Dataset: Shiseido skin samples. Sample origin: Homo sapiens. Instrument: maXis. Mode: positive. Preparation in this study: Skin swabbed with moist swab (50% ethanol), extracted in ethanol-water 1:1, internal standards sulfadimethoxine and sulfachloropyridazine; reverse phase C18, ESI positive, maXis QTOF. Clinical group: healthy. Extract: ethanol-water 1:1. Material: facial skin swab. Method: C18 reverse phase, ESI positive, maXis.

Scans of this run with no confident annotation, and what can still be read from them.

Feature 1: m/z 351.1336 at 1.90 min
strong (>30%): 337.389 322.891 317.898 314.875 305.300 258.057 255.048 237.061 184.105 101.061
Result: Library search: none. No confident formula. Small ions: 101.061 C5H9O2+.

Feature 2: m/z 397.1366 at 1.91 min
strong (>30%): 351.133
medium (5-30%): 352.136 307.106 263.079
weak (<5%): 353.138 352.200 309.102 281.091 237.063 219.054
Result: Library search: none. Formula candidates: C16H21N4O8+ (87% of fragment height). Neutral losses: CH2O2 to 351.133.

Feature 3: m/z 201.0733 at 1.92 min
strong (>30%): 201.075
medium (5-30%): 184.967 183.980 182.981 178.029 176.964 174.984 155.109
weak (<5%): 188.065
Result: Likely inorganic or metal-containing ion. A better scan would help confirm this.

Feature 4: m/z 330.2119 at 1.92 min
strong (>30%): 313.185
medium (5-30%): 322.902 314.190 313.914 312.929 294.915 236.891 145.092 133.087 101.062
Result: Best ion formula, uncertain: C13H32NO8+. Another ion of the same compound would help confirm this. Some main peaks are unassigned, so the spectrum may be mixed.

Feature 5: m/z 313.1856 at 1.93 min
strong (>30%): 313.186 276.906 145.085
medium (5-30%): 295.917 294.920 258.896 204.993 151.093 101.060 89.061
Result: Ion formula C13H29O8+; adduct and structure open. A better scan would help confirm this.

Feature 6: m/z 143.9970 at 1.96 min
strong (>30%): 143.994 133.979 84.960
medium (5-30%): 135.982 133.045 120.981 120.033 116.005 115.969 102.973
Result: Likely inorganic or metal-containing ion.

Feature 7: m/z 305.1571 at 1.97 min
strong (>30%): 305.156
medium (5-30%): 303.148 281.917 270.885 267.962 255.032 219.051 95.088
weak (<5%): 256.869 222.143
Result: Ion formula C12H26NaO7+; adduct and structure open. Another ion of the same compound would help confirm this.

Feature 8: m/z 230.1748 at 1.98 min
strong (>30%): 230.174 [precursor] 112.113 [C7H14N+]
medium (5-30%): 223.952 158.119 [C8H16NO2+ loss of C4H8O] 142.180 140.106 [C8H14NO+ loss of C4H10O2] 123.083 97.994 96.088 95.086 [C7H11+]
Result: Ion C12H24NO3+, likely [M+H]+ of C12H23NO3; structure open.

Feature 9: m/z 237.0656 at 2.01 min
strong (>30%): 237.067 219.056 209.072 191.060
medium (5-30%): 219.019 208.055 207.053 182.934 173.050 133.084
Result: Likely metal adduct ion.

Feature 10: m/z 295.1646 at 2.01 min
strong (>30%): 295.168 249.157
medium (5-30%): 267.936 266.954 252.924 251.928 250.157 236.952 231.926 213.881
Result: Best ion formula, uncertain: C15H23N2O4+. A better scan would help confirm this.

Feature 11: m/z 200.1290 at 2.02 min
strong (>30%): 200.130 [precursor] 154.123 [C9H16NO+ loss of CH2O2]
medium (5-30%): 182.115 176.977 155.125 113.115 112.114 [C7H14N+ loss of C3H4O3] 95.087 [C7H11+]
weak (<5%): 178.968 159.945
Result: Ion C10H18NO3+, likely [M+H]+ of C10H17NO3; structure open. Class: Carboxylic acids and derivatives. A better scan would help confirm this.
Possible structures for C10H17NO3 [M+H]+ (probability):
  4-(acetamidomethyl)cyclohexane-1-carboxylic acid, CC(=O)NCC1CCC(C(=O)O)CC1 (25%)
  1-acetamido-4-methylcyclohexane-1-carboxylic acid, CC(=O)NC1(C(=O)O)CCC(C)CC1 (6%)
  2-acetamido-2-cyclohexylacetic acid, CC(=O)NC(C(=O)O)C1CCCCC1 (5%)
  other (64%)

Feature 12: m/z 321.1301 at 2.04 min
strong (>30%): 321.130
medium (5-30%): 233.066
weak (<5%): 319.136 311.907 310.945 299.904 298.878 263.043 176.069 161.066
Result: Ion formula C12H26KO7+; adduct and structure open. Another ion of the same compound would help confirm this.

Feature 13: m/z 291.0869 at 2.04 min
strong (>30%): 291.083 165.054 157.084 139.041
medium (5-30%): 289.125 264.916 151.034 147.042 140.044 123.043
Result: Ion C15H15O6+, likely [M+H]+ of C15H14O6; structure open. Some main peaks are unassigned, so the spectrum may be mixed.

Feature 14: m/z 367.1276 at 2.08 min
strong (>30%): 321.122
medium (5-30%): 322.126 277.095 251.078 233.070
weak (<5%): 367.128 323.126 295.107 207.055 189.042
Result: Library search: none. Formula candidates: C18H18F3N2O3+ (100% of fragment height); C15H19N4O7+ (100% of fragment height). Neutral losses: CH2O2 to 321.122.

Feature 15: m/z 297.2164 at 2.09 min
strong (>30%): 297.219 [precursor] 283.174 280.192 [C16H26NO3+ loss of NH3]
medium (5-30%): 281.199 262.178 [C16H24NO2+ loss of H2O + NH3] 234.186 [C15H24NO+ loss of CH5NO2] 224.917 152.110 133.086 95.090
Result: Tentatively NCC1CCC(C(=O)NCC2CCC(C(=O)O)CC2)CC1 (C16H28N2O3, [M+H]+). Class: Carboxylic acids and derivatives.
Possible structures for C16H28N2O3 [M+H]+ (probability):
  NCC1CCC(C(=O)NCC2CCC(C(=O)O)CC2)CC1 (69%)
  other (31%)

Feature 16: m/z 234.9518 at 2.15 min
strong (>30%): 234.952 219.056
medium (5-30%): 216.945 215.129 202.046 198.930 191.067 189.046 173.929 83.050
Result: Likely inorganic or metal-containing ion. A better scan would help confirm this.

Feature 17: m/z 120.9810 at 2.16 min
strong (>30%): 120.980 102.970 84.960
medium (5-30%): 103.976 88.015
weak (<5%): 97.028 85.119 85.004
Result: Likely inorganic or metal-containing ion. A better scan would help confirm this.

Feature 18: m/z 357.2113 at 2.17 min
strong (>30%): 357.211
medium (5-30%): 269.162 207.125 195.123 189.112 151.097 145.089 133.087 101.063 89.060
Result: Best ion formula, uncertain: C15H33O9+.

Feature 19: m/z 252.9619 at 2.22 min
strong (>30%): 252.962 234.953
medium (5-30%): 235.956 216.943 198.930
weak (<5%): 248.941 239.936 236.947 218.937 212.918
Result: Likely inorganic or metal-containing ion.

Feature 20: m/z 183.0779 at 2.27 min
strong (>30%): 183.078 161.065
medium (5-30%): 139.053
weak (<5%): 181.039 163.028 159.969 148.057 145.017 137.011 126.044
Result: Likely inorganic or metal-containing ion. A better scan would help confirm this.

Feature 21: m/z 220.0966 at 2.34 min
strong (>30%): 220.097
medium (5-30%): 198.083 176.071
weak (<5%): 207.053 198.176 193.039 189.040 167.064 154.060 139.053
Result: Best ion formula, uncertain: C12H14NO3+. A better scan would help confirm this.

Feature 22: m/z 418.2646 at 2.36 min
strong (>30%): 402.240 401.237 [C17H37O10+ loss of NH3]
medium (5-30%): 418.264 [precursor] 350.875 343.349 145.088 89.061 [C4H9O2+]
weak (<5%): 403.236 344.079 177.112 [C8H17O4+]
Result: Best ion formula, uncertain: C17H40NO10+. Another ion of the same compound would help confirm this.

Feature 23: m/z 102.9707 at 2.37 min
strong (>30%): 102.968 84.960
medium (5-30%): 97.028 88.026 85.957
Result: Likely inorganic or metal-containing ion. A better scan would help confirm this.

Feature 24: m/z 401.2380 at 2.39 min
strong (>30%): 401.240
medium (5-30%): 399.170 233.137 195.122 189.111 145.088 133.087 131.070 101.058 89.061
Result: Ion formula C17H37O10+; adduct and structure open. A better scan would help confirm this.

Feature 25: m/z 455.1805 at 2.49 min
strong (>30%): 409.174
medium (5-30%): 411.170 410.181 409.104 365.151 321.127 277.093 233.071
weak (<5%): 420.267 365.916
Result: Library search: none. Formula candidates: C24H27N2O7+ (77% of fragment height). Neutral losses: CH2O2 to 409.174.

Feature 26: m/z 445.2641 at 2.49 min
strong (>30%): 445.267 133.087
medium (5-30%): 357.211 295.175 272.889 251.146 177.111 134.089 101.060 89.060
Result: Best ion formula, uncertain: C19H41O11+.

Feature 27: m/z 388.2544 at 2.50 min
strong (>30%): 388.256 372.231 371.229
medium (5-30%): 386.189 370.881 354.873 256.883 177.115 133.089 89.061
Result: Ion formula C16H38NO9+; adduct and structure open. A better scan would help confirm this.

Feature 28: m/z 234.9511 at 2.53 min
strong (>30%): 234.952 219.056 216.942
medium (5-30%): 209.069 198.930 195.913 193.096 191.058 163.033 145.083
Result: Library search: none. No confident formula. Neutral losses: H2O to 216.942, 2 H2O to 198.930.

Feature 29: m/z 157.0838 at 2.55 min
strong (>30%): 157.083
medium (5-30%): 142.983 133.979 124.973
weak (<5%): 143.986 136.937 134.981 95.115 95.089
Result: Likely inorganic or metal-containing ion.

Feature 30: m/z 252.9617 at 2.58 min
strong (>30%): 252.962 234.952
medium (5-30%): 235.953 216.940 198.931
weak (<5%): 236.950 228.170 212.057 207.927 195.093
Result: Likely inorganic or metal-containing ion.

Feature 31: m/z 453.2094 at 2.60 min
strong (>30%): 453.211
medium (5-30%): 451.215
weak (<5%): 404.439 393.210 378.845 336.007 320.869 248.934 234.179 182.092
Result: Best ion formula, uncertain: C18H38KO10+. Another ion of the same compound would help confirm this.

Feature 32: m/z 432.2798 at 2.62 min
strong (>30%): 432.277 [precursor] 415.253 [C18H39O10+ loss of NH3]
medium (5-30%): 416.259 414.876 337.867 300.901 265.125 177.109 133.085 [C6H13O3+] 89.060 [C4H9O2+]
Result: Best ion formula, uncertain: C18H42NO10+. Another ion of the same compound would help confirm this.

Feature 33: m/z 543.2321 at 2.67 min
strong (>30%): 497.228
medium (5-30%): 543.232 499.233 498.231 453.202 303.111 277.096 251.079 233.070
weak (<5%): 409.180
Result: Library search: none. Formula candidates: C33H32N2NaO4+ (90% of fragment height); C28H35N2O9+ (90% of fragment height); C35H31N2O4+ (90% of fragment height). Neutral losses: CH2O2 to 497.228.

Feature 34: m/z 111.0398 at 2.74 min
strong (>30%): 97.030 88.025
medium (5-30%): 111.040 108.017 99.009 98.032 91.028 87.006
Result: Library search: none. No confident formula.
